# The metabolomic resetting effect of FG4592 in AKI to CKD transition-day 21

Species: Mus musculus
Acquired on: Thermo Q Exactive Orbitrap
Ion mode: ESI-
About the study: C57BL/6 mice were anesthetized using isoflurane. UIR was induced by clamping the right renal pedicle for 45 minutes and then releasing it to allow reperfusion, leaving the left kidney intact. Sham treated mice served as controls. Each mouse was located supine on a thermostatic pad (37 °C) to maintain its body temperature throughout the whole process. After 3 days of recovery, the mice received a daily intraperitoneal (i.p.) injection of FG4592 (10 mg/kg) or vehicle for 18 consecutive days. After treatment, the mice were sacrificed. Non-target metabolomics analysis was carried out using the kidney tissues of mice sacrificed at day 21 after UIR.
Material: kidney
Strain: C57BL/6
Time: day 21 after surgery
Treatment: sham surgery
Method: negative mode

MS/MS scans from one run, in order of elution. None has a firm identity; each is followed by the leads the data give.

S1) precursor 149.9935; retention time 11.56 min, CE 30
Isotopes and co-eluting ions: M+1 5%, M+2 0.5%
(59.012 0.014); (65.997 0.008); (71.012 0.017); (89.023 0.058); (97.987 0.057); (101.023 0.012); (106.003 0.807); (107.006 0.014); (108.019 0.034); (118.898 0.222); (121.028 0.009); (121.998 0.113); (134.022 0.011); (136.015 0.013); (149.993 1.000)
Likely formula C5HN3O3 ([M-H]-, ion C5N3O3-).
Possible structures for C5HN3O3 [M-H]- (probability): [1,3]oxazolo[5,4-d]pyrimidine-2,5-dione, O=C1N=CC2=NC(=O)OC2=N1 0.06; [1,2]oxazolo[3,4-d]pyridazine-3,7-dione, O=C1N=NC=C2C(=O)ON=C12 0.05; none of these 0.89
Peaks: 106.003 C4N3O- loss of CO2; 121.998 C4N3O2- loss of CO; 149.993 precursor

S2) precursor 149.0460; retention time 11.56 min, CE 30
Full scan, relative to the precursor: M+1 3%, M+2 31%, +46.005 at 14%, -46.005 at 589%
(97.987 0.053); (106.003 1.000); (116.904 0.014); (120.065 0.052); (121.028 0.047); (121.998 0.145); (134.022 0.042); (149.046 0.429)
Candidate ion formulas, none certain: C6H5N4O- 0.85.

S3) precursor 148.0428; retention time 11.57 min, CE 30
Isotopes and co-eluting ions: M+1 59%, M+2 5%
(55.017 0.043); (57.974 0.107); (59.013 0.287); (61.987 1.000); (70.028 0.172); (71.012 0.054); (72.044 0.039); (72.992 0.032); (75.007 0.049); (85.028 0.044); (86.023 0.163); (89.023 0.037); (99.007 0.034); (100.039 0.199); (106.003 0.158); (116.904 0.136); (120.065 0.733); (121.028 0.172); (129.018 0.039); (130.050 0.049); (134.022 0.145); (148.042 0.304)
Neutral losses: CH4S to 100.039. By mass alone: 86.023 C3H4NO2-, 71.012 C3H3O2-, 70.028 C3H4NO-, 59.013 C2H3O2-.

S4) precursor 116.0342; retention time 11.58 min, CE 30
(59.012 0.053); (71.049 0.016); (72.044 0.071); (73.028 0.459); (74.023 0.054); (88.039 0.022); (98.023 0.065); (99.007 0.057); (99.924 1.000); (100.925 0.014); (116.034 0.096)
Likely formula C4H7NO3 ([M-H]-, ion C4H6NO3-). The spectrum may be mixed.

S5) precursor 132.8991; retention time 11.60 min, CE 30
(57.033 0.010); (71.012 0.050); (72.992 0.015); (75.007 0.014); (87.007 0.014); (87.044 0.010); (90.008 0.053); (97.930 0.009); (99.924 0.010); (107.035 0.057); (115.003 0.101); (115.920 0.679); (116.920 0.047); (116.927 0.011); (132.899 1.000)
No confident match or formula. The spectrum may be mixed.

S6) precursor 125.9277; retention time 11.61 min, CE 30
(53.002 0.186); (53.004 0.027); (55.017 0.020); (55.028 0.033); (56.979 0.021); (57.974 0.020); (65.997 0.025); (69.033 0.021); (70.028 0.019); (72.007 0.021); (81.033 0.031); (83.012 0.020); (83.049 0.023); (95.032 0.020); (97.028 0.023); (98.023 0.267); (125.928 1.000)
Unassigned. The spectrum may be mixed.

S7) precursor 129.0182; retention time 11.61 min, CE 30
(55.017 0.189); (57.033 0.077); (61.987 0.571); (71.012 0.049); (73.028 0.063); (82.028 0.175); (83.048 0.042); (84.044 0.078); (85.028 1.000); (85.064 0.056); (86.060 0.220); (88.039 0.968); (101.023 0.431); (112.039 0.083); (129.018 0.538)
Neutral losses: CO to 101.023, CO2 to 85.028. By mass alone: 73.028 C3H5O2-, 57.033 C3H5O-, 55.017 C3H3O-. The spectrum may be mixed.

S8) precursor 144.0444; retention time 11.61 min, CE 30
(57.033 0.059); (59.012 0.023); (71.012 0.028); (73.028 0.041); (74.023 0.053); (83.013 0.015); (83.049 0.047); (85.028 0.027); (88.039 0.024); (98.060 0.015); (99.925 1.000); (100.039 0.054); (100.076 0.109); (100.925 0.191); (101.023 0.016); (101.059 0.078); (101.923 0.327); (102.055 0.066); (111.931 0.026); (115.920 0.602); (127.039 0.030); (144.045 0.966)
Not annotated. The spectrum may be mixed.

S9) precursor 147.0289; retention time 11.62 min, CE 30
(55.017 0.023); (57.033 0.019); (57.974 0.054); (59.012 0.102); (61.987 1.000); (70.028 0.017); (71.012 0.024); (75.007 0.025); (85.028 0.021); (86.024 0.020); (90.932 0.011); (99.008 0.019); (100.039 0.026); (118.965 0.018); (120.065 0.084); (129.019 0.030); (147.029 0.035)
By mass alone: 59.012 C2H3O2-. The spectrum may be mixed.

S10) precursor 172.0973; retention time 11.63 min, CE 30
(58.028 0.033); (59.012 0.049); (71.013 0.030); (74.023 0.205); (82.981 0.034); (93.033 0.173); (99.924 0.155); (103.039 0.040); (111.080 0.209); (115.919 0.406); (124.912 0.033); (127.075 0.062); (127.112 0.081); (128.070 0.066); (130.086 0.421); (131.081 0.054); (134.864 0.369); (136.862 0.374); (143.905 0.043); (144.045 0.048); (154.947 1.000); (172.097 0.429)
Likely formula C8H15NO3 ([M-H]-, ion C8H14NO3-). The spectrum may be mixed.

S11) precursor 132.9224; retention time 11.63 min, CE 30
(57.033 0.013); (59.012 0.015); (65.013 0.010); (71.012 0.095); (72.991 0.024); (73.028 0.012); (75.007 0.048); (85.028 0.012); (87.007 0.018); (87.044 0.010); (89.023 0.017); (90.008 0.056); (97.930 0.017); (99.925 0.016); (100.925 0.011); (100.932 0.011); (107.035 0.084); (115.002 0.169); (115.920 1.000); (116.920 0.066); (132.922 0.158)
Unknown. The spectrum may be mixed.

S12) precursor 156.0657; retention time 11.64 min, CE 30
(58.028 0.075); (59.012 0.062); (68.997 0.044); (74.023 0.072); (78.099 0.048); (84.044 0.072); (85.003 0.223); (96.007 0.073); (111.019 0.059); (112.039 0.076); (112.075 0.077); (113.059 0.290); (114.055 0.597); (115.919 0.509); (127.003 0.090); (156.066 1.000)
Tentative composition C7H10NO3-.
Peaks: 58.028 C2H4NO- loss of C5H6O2; 59.012 C2H3O2- loss of C5H7NO; 68.997 C3HO2- loss of C4H9NO; 74.023 C2H4NO2- loss of C5H6O; 84.044 C4H6NO- loss of C3H4O2; 96.007 C4H2NO2- loss of C3H8O; 112.039 C5H6NO2- loss of C2H4O; 112.075 C6H10NO- loss of CO2; 113.059 C6H9O2- loss of HNCO; 114.055 C5H8NO2- loss of C2H2O; 156.066 precursor

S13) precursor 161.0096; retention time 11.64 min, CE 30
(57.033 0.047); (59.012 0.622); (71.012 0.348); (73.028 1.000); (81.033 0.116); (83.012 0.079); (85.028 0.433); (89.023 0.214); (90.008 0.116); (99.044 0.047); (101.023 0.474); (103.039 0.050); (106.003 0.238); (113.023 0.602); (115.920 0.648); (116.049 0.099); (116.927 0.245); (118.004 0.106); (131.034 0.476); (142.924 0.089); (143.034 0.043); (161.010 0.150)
By mass alone: 89.023 C3H5O3-, 73.028 C3H5O2-, 71.012 C3H3O2-, 59.012 C2H3O2-. The spectrum may be mixed.

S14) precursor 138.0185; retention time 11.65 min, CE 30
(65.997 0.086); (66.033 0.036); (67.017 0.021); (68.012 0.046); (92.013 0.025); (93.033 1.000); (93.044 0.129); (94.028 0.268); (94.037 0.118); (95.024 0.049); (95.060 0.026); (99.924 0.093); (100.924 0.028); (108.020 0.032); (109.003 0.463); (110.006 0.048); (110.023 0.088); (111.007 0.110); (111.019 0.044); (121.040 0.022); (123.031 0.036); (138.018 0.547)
Likely formula C6H5NO3 ([M-H]-, ion C6H4NO3-). The spectrum may be mixed.

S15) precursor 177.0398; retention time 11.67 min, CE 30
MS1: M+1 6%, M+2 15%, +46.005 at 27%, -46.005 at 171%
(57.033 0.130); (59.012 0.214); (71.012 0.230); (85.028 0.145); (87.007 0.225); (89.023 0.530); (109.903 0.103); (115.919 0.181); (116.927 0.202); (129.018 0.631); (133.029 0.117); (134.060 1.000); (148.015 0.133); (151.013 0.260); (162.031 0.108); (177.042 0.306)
The ion is C6H9O6-.
Peaks: 57.033 C3H5O-; 59.012 C2H3O2-; 71.012 C3H3O2-; 85.028 C4H5O2- loss of C2H4O4; 87.007 C3H3O3- loss of C3H6O3; 89.023 C3H5O3- loss of C3H4O3; 129.018 C5H5O4- loss of CH4O2

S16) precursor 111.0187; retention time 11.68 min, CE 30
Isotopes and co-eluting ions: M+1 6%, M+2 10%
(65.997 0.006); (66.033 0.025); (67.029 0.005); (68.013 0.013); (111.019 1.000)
Likely formula C4H4N2O2 ([M-H]-, ion C4H3N2O2-).

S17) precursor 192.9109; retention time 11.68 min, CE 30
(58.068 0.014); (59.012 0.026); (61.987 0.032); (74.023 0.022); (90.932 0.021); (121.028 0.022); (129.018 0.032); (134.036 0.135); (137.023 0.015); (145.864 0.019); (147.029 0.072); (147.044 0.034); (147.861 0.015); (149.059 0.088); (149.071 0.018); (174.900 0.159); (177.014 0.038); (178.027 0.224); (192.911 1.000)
Neutral losses: H2O to 174.900. The spectrum may be mixed.

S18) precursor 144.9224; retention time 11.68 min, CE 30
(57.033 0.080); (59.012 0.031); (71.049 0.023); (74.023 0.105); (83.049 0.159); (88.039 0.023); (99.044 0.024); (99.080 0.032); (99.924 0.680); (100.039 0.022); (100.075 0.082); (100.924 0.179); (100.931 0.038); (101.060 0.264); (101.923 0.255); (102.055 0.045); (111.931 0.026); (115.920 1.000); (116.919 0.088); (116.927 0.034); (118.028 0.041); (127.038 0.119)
Probably not a sample metabolite as such: iron adduct ion, FeC2HO4-. The spectrum may be mixed.

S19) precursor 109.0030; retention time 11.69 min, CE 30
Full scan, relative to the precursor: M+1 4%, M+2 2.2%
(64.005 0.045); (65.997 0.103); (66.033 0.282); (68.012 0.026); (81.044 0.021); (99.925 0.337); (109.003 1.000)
Neutral losses: HNCO to 65.997.

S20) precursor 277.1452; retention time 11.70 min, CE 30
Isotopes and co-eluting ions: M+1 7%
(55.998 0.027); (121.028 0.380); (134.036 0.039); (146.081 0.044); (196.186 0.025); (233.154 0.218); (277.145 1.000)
Neutral losses: CO2 to 233.154. Candidate ion formulas, none certain: C16H21O4- 0.32.

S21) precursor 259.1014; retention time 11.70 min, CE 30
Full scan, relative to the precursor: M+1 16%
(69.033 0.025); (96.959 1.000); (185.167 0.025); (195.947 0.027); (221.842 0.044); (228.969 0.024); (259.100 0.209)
Candidate ion formulas, none certain: C12H19O4S- 0.24.

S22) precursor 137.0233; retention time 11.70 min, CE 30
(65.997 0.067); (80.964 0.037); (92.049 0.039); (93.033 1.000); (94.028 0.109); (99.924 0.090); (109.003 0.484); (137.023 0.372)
Likely formula C7H6O3 ([M-H]-, ion C7H5O3-). The spectrum may be mixed.
Possible structures for C7H6O3 [M-H]- (probability): 3-hydroxybenzoic acid, O=C(O)c1cccc(O)c1 0.23; Salicylic acid, O=C(O)c1ccccc1O 0.12; 4-Hydroxybenzoic acid, O=C(O)c1ccc(O)cc1 0.07; 3-(furan-3-yl)prop-2-enoic acid, O=C(O)C=Cc1ccoc1 0.05; none of these 0.53
Peaks: 93.033 C6H5O- loss of CO2; 137.023 precursor
